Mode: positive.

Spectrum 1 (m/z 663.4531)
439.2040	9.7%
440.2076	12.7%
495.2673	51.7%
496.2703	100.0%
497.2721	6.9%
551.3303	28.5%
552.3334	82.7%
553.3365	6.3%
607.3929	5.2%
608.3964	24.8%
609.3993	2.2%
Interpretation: [M+H]+ of C42H63O4P, probably Tris(2,4-di-tert-butylphenyl)phosphate, CC(C)(C)c1ccc(OP(=O)(Oc2ccc(C(C)(C)C)cc2C(C)(C)C)Oc2ccc(C(C)(C)C)cc2C(C)(C)C)c(C(C)(C)C)c1. RT = 21.1 min

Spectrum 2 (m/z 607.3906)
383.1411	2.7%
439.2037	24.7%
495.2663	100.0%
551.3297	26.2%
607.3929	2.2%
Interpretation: Ion C38H56O4P+, likely [M+H]+ of C38H55O4P; structure open. Class: Organic phosphoric acids and derivatives. RT = 21.1 min.
Possible structures for C38H55O4P [M+H]+ (probability): 16% CC(C)(C)c1ccc(OP(=O)(Oc2ccc(C(C)(C)C)cc2C(C)(C)C)Oc2ccc(C(C)(C)C)cc2C(C)(C)C)cc1 (in silico); 4% (2-tert-butylphenyl) bis(2,4-ditert-butylphenyl) phosphate, CC(C)(C)c1ccc(OP(=O)(Oc2ccccc2C(C)(C)C)Oc2ccc(C(C)(C)C)cc2C(C)(C)C)c(C(C)(C)C)c1; 80% not listed
Annotated peaks: 607.3929 precursor; 551.3297 C34H48O4P+ (C4H8 lost); 495.2663 C30H40O4P+; 439.2037 C26H32O4P+

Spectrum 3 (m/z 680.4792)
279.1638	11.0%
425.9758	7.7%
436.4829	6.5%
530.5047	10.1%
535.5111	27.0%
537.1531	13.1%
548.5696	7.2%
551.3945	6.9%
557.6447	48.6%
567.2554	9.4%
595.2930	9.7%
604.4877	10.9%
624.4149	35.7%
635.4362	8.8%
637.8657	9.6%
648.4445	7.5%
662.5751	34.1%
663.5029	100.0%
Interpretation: Ion formula probably C42H67NO4P+. Another ion of the same compound would help confirm this. RT = 21.1 min

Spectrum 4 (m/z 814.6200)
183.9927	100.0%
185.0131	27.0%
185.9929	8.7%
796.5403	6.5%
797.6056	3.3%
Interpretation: Ion formula probably C46H87NO8P+. The selected precursor is its M+2 isotope peak. RT = 21.4 min

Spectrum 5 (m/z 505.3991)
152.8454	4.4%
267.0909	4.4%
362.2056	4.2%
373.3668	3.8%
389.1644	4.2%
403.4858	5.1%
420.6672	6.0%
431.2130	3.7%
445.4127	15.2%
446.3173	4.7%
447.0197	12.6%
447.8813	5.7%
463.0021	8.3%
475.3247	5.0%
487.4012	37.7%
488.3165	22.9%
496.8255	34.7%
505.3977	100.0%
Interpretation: Ion formula probably C30H53N2O4+. This scan alone may not settle the call. RT = 21.6 min

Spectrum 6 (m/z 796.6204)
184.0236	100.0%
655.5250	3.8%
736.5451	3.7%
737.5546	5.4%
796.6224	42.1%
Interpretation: Ion formula probably C46H87NO7P+. RT = 21.7 min

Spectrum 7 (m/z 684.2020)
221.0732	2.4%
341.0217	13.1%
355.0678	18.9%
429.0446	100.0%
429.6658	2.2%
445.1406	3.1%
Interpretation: Likely siloxane background ion. This scan alone may not settle the call. RT = 21.7 min

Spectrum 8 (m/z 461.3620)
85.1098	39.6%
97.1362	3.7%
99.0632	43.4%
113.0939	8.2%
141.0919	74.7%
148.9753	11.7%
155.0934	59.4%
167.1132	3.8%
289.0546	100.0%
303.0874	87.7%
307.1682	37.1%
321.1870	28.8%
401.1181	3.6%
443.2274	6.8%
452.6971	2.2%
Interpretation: Ion formula probably C29H49O4+. This scan alone may not settle the call. Much of the strong signal is not assigned to this ion. RT = 21.8 min

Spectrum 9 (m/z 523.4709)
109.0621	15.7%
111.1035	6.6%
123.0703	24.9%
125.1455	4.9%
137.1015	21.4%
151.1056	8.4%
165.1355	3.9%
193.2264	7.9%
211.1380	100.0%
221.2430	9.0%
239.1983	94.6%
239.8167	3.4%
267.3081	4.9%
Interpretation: Ion formula C33H63O4+; adduct and structure open. This scan alone may not settle the call. RT = 21.9 min

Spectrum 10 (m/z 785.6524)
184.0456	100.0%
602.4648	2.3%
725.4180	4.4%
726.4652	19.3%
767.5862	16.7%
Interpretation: Ion formula probably C45H90N2O6P+. Much of the strong signal is not assigned to this ion. RT = 22.0 min

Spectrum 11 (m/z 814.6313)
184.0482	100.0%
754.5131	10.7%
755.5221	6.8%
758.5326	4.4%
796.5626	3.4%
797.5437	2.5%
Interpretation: Ion formula probably C46H89NO8P+. This scan alone may not settle the call. RT = 22.0 min

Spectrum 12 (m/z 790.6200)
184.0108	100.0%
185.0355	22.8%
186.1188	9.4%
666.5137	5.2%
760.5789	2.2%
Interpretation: Ion formula probably C44H87NO8P+. The selected precursor is its M+2 isotope peak. RT = 22.1 min

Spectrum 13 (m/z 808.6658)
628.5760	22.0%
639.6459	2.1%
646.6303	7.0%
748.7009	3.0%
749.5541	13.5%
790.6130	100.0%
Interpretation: Ion formula C48H90NO8+; adduct and structure open. This scan alone may not settle the call. Much of the strong signal is not assigned to this ion. RT = 22.5 min

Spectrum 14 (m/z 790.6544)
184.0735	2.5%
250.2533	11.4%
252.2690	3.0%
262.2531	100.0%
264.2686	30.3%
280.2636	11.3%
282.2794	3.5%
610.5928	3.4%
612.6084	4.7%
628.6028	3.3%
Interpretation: Tentatively the lipid HexCer 42:3;O2 (C48H89NO8, [M+H-H2O]+). RT = 22.5 min.
Annotated peaks: 612.6084 C42H78NO+; 280.2636 C18H34NO+; 264.2686 C18H34N+; 262.2531 C18H32N+; 250.2533 C17H32N+

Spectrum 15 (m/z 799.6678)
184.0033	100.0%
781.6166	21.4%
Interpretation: Ion formula probably C46H92N2O6P+. RT = 22.6 min

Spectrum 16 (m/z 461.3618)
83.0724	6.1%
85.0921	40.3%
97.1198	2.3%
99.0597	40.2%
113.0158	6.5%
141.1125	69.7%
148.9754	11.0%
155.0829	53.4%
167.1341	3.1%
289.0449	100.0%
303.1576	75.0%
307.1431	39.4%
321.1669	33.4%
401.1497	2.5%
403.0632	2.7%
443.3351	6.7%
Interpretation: Ion formula C29H49O4+; adduct and structure open. This scan alone may not settle the call. Much of the strong signal is not assigned to this ion. RT = 22.6 min

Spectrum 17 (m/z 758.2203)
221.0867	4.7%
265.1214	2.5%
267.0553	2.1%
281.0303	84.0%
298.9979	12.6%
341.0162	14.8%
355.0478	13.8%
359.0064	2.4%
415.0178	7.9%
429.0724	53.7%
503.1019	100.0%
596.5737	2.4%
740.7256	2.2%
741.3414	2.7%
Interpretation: Likely siloxane background ion. This scan alone may not settle the call. RT = 22.7 min

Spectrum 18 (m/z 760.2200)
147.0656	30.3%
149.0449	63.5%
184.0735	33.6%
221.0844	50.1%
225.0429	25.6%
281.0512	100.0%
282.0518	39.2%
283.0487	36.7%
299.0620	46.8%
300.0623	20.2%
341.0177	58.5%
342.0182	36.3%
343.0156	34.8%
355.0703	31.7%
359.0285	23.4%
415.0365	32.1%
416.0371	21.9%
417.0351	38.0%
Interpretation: Low-mass fragments fit 149.0449 C5H9O5+, 147.0656 C6H11O4+. RT = 22.7 min

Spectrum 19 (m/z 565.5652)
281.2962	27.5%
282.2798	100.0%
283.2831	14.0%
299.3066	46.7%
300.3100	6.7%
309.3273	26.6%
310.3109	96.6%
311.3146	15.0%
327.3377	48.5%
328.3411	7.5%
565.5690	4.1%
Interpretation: Likely N-[2-(hexadecanoylamino)ethyl]octadecanamide, CCCCCCCCCCCCCCCCCC(=O)NCCNC(=O)CCCCCCCCCCCCCCC or a close isomer (C36H72N2O2, [M+H]+). RT = 22.8 min.
Possible structures for C36H72N2O2 [M+H]+ (probability): 73% N-[2-(hexadecanoylamino)ethyl]octadecanamide, CCCCCCCCCCCCCCCCCC(=O)NCCNC(=O)CCCCCCCCCCCCCCC; 27% not listed
Annotated peaks: 565.5690 precursor; 327.3377 C20H43N2O+; 310.3109 C20H40NO+; 309.3273 C20H41N2+; 299.3066 C18H39N2O+; 282.2798 C18H36NO+; 281.2962 C18H37N2+

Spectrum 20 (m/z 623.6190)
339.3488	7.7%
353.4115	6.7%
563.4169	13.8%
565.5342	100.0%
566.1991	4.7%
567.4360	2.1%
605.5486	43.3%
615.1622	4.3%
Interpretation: Likely inorganic or metal-containing ion. This scan alone may not settle the call. RT = 22.8 min

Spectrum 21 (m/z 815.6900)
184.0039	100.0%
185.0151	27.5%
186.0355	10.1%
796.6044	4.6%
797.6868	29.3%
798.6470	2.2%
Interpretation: Ion formula probably C47H94N2O6P+. The selected precursor is its M+2 isotope peak. RT = 23.2 min

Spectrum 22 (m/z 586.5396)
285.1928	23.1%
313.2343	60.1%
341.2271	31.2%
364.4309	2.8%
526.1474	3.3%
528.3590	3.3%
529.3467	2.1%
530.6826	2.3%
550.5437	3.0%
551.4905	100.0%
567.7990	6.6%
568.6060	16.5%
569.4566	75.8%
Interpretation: Ion formula C35H72NO5+; adduct and structure open. This scan alone may not settle the call. RT = 23.2 min

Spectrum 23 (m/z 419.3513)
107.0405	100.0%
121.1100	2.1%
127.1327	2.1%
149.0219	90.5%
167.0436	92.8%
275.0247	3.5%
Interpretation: Ion formula probably C27H47O3+. This scan alone may not settle the call. Much of the strong signal is not assigned to this ion. RT = 23.3 min

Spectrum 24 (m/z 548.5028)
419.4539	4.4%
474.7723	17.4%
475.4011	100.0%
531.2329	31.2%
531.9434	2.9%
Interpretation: Ion formula C35H66NO3+; adduct and structure open. This scan alone may not settle the call. RT = 23.5 min

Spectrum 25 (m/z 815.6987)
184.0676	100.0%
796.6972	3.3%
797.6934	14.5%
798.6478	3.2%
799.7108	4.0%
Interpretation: Ion formula C47H96N2O6P+; adduct and structure open. RT = 23.5 min

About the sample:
Mass spectrometer: LTQ Velos ETD
Run type: pooled QC
Method: lipidomics LC-MS/MS positive mode
Project: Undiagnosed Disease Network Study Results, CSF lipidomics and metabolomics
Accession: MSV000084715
